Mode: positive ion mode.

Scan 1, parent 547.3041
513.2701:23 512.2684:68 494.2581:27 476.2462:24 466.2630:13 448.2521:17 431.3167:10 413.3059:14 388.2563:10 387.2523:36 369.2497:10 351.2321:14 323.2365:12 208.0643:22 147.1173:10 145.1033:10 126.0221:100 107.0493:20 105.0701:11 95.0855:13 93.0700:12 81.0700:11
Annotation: Tentative composition C26H47N2O8S+. Another ion of the same compound would help confirm this. Retention time: 3.4 min.
Peak assignments: 81.0700: C6H9+ | 93.0700: C7H9+ | 95.0855: C7H11+ | 105.0701: C8H9+ | 107.0493: C7H7O+ | 126.0221: C2H8NO3S+ | 147.1173: C11H15+ | 208.0643: C7H14NO4S+ | 369.2497: C17H37O8+ | 387.2523: C24H35O4+ | 413.3059: C24H45O3S+ | 431.3167: C24H47O4S+ | 448.2521: C25H38NO4S+ (CH9NO4 lost) | 466.2630: C25H40NO5S+ (CH7NO3 lost) | 476.2462: C26H38NO5S+ (H9NO3 lost) | 494.2581: C26H40NO6S+ (2 H2O + NH3 lost) | 512.2684: C26H42NO7S+ (H2O + NH3 lost)

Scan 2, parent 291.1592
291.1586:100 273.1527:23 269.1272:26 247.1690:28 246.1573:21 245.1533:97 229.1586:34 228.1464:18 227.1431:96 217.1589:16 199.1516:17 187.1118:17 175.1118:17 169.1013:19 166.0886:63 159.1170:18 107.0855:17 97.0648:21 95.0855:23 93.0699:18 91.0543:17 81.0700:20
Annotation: Likely formula C17H22O4 ([M+H]+, ion C17H23O4+). Retention time: 3.4 min.
Peak assignments: 81.0700: C6H9+ | 91.0543: C7H7+ | 93.0699: C7H9+ | 95.0855: C7H11+ | 97.0648: C6H9O+ | 107.0855: C8H11+ | 159.1170: C12H15+ | 169.1013: C13H13+ | 175.1118: C12H15O+ | 187.1118: C13H15O+ | 217.1589: C15H21O+ (C2H2O3 lost) | 227.1431: C16H19O+ (CH2O2 + H2O lost) | 229.1586: C16H21O+ (CH2O3 lost) | 245.1533: C16H21O2+ (CH2O2 lost) | 247.1690: C16H23O2+ (CO2 lost) | 291.1586: precursor

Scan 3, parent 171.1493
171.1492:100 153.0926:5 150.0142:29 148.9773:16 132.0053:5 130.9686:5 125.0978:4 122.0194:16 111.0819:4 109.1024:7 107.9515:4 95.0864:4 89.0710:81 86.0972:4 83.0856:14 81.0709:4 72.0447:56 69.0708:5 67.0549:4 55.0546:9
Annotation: Tentatively 3-Cyclohexyl-1,1-dimethylurea, CN(C)C(=O)NC1CCCCC1 (C9H18N2O, [M+H]+). Retention time: 3.4 min.
Chance of each structure for C9H18N2O [M+H]+: 3-Cyclohexyl-1,1-dimethylurea, CN(C)C(=O)NC1CCCCC1: 0.62 | other: 0.38
Peak assignments: 55.0546: C4H7+ | 67.0549: C5H7+ | 69.0708: C5H9+ | 72.0447: C3H6NO+ (C6H13N lost) | 81.0709: C6H9+ (C3H10N2O lost) | 83.0856: C6H11+ (C3H8N2O lost) | 86.0972: C5H12N+ (C4H7NO lost) | 89.0710: C3H9N2O+ (C6H10 lost) | 95.0864: C7H11+ (C2H8N2O lost) | 171.1492: precursor

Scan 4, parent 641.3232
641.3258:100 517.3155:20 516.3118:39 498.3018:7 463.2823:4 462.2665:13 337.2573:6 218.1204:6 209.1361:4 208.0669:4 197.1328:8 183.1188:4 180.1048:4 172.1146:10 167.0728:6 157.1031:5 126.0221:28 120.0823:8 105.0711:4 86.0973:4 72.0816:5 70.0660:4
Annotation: Fragments with one fitting formula: 86.0973 C5H12N+, 72.0816 C4H10N+, 70.0660 C4H8N+. No formula scored well. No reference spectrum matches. Retention time: 3.4 min.

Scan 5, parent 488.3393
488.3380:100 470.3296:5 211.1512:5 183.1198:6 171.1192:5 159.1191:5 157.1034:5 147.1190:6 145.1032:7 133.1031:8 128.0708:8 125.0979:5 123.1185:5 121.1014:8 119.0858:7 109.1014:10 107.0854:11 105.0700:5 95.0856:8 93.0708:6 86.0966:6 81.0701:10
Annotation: Tentative composition C29H46NO5+. This scan alone may not settle the call. Retention time: 3.5 min.

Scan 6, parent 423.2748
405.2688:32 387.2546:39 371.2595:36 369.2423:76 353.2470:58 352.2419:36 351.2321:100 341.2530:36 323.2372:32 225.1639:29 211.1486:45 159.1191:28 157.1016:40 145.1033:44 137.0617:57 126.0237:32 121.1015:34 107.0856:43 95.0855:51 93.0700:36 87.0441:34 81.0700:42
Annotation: Likely formula C24H38O6 ([M+H]+, ion C24H39O6+). Class: Steroids and steroid derivatives. This scan alone may not settle the call. Retention time: 3.5 min.
Chance of each structure for C24H38O6 [M+H]+: CC(CCC(=O)O)C1CCC2C3C(O)CC4CC(O)CCC4(C)C3C(=O)C(O)C12C: 0.13 | CC(CCC(=O)O)C1CCC2C3C(=O)C(O)C4CC(O)CCC4(C)C3CC(O)C12C: 0.08 | other: 0.79
Peak assignments: 81.0700: C6H9+ | 87.0441: C4H7O2+ | 93.0700: C7H9+ | 95.0855: C7H11+ | 107.0856: C8H11+ | 121.1015: C9H13+ | 157.1016: C12H13+ | 211.1486: C16H19+ | 225.1639: C17H21+ | 323.2372: C23H31O+ | 351.2321: C24H31O2+ (H8O4 lost) | 352.2419: C24H32O2+• | 369.2423: C24H33O3+ (3 H2O lost) | 387.2546: C24H35O4+ (2 H2O lost)

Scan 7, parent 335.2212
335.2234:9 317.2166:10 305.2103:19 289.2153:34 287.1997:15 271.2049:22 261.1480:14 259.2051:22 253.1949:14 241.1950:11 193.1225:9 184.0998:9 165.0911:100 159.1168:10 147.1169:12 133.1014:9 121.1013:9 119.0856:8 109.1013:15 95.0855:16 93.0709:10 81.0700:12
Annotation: Likely formula C20H30O4 ([M+H]+, ion C20H31O4+). Retention time: 3.5 min.
Peak assignments: 81.0700: C6H9+ | 93.0709: C7H9+ | 95.0855: C7H11+ | 109.1013: C8H13+ | 119.0856: C9H11+ | 121.1013: C9H13+ | 133.1014: C10H13+ | 147.1169: C11H15+ | 159.1168: C12H15+ | 165.0911: C10H13O2+ | 193.1225: C12H17O2+ | 241.1950: C18H25+ (C2H6O4 lost) | 253.1949: C19H25+ (CH6O4 lost) | 259.2051: C18H27O+ (C2H4O3 lost) | 261.1480: C16H21O3+ (C4H10O lost) | 271.2049: C19H27O+ (CH2O2 + H2O lost) | 287.1997: C19H27O2+ (CH4O2 lost) | 289.2153: C19H29O2+ (CH2O2 lost) | 305.2103: C19H29O3+ (CH2O lost) | 335.2234: precursor

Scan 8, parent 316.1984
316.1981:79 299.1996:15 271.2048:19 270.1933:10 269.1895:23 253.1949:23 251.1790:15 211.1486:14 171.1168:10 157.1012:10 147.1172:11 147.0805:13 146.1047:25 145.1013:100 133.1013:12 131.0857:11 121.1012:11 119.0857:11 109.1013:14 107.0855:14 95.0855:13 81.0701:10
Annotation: Tentative composition C20H27O3+. What was isolated is the M+1 isotope of that ion. Retention time: 3.5 min.

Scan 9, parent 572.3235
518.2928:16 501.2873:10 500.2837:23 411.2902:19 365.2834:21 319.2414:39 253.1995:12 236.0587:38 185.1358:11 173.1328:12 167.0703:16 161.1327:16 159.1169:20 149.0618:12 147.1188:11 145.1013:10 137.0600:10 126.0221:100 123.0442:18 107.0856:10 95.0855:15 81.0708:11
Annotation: Likely formula C29H49NO8S ([M+H]+, ion C29H50NO8S+). Class: Steroids and steroid derivatives. Retention time: 3.5 min.
Peak assignments: 81.0708: C6H9+ | 95.0855: C7H11+ | 107.0856: C8H11+ | 123.0442: C7H7O2+ | 126.0221: C2H8NO3S+ | 137.0600: C8H9O2+ | 145.1013: C11H13+ | 159.1169: C12H15+ | 161.1327: C12H17+ | 167.0703: C9H11O3+ | 173.1328: C13H17+ | 185.1358: C11H21S+ | 236.0587: C8H14NO5S+ | 253.1995: C16H29S+ | 365.2834: C26H37O+ | 500.2837: C29H42NO4S+ (H8O4 lost) | 518.2928: C29H44NO5S+ (3 H2O lost)

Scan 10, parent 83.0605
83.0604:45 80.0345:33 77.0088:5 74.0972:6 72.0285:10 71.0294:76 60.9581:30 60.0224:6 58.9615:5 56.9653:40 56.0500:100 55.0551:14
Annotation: Composition C4H7N2+; not identified further. This scan alone may not settle the call. Much of the strong signal is not assigned to this ion. Retention time: 3.5 min.

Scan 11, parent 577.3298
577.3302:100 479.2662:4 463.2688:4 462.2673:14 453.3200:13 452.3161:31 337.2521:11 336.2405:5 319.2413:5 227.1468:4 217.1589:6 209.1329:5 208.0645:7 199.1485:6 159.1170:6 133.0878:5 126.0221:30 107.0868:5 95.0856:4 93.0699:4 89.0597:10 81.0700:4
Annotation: Tentative composition C31H49N2O6S+. Class: Steroids and steroid derivatives. Retention time: 3.5 min.
Peak assignments: 81.0700: C6H9+ | 93.0699: C7H9+ | 95.0856: C7H11+ | 126.0221: C2H8NO3S+ | 159.1170: C12H15+ | 199.1485: C15H19+ | 208.0645: C7H14NO4S+ | 217.1589: C15H21O+ | 227.1468: C13H23OS+ | 336.2405: C19H32N2O3+• | 452.3161: C29H42NO3+ | 462.2673: C26H40NO4S+ | 577.3302: precursor

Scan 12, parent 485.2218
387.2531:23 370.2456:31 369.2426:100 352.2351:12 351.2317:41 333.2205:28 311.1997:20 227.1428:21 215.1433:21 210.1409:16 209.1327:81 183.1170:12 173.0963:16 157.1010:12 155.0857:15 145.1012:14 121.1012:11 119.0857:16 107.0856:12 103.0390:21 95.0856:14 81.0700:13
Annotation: Likely formula C24H36O8S ([M+H]+, ion C24H37O8S+). Class: Steroids and steroid derivatives. Retention time: 3.5 min.
Peak assignments: 81.0700: C6H9+ | 95.0856: C7H11+ | 103.0390: C4H7O3+ | 107.0856: C8H11+ | 119.0857: C9H11+ | 121.1012: C9H13+ | 145.1012: C11H13+ | 155.0857: C12H11+ | 157.1010: C12H13+ | 173.0963: C12H13O+ | 183.1170: C14H15+ | 209.1327: C16H17+ | 210.1409: C16H18+• | 215.1433: C15H19O+ | 227.1428: C16H19O+ | 311.1997: C21H27O2+ | 387.2531: C24H35O4+ (H2O4S lost)

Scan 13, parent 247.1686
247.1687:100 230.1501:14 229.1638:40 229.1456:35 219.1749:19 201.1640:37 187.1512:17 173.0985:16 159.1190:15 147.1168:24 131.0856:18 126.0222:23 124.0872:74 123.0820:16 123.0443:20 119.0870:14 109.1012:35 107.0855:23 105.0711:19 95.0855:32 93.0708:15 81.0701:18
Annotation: Composition C16H23O2+; not identified further. This scan alone may not settle the call. Retention time: 3.6 min.

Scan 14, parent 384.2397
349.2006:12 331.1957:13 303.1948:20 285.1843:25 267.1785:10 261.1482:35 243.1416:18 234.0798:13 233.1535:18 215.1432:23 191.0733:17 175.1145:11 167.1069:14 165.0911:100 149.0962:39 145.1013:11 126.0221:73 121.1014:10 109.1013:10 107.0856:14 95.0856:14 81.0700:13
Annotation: Likely formula C20H30O6 ([M+NH4]+, ion C20H34NO6+). Retention time: 3.6 min.
Peak assignments: 81.0700: C6H9+ | 95.0856: C7H11+ | 107.0856: C8H11+ | 109.1013: C8H13+ | 121.1014: C9H13+ | 145.1013: C11H13+ | 149.0962: C10H13O+ | 165.0911: C10H13O2+ | 167.1069: C10H15O2+ | 191.0733: C14H9N+• | 233.1535: C15H21O2+ | 267.1785: C12H27O6+ | 285.1843: C19H25O2+ (CH9NO4 lost) | 303.1948: C19H27O3+ (CH7NO3 lost) | 349.2006: C20H29O5+ (H2O + NH3 lost)

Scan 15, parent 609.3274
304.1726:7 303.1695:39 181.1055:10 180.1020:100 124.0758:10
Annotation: Tentative composition C33H45N4O7+. Class: Tetrapyrroles and derivatives. Retention time: 3.6 min.
Peak assignments: 124.0758: C7H10NO+ | 180.1020: C10H14NO2+ | 303.1695: C17H23N2O3+

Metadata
Species: Mus musculus
Acquired on: Q-Exactive
Preparation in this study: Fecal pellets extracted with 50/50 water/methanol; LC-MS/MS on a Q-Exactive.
Medium: high-fat diet
Dose: 8 weeks
Latitude and longitude as deposited: 32.84 N, 117.26 W
Time: collection 6
Setting: In chamber
Material: feces
Cage: 1
Extract: 50/50 water/methanol
Treatment: intermittent hypoxia (IHH)
Genotype: LDLR knockout
Study: Mouse Fecal Metabolites
